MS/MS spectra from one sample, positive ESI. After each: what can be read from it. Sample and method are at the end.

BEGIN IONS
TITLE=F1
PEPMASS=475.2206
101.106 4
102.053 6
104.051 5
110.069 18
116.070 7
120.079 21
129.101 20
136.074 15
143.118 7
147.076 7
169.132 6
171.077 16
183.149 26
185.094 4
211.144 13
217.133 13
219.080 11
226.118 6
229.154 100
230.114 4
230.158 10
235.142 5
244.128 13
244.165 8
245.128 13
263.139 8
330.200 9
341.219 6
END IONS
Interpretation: Best ion formula, uncertain: C20H35N4O7S+. RT = 4.6 min.
Assigned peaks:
  102.053 C4H8NO2+
  104.051 C4H10NS+
  110.069 C5H8N3+
  116.070 C5H10NO2+
  120.079 C8H10N+
  129.101 C6H13N2O+
  136.074 C8H10NO+
  143.118 C7H15N2O+
  147.076 C5H11N2O3+
  169.132 C9H17N2O+
  183.149 C10H19N2O+
  235.142 C13H19N2O2+
  244.128 C10H18N3O4+

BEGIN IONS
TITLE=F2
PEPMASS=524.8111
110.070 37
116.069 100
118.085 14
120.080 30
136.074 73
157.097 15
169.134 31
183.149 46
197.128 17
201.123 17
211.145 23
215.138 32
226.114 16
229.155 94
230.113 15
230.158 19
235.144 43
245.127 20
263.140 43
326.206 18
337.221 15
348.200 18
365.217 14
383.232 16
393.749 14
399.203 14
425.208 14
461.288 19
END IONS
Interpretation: Small ions: 118.085 C5H12NO2+, 116.069 C5H10NO2+. No confident formula. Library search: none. RT = 6.1 min

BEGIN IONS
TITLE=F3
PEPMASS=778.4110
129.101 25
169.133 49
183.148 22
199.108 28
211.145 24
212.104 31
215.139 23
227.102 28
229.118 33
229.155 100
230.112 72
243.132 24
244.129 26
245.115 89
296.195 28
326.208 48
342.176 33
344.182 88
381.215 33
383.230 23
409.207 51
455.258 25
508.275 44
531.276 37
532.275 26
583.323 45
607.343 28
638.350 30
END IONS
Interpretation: No confident formula. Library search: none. RT = 6.8 min

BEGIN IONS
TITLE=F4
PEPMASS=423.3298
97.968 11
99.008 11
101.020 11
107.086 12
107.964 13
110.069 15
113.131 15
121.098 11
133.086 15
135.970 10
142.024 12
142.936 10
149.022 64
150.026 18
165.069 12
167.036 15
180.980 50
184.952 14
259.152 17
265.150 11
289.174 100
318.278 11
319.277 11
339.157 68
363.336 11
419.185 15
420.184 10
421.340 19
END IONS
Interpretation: Best ion formula, uncertain: C22H47O7+. This ion alone may not settle the call. Some main peaks are unassigned, so the spectrum may be mixed. RT = 10.3 min

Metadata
Listed for the study as a whole: Xenorhabdus, Photorhabdus
Acquired on: impact
Preparation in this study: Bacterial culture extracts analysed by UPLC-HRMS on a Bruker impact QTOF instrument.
Data set: Xenorhabdus Photorhabdus GoetheUni
Keywords: Xenorhabdus, Photorhabus
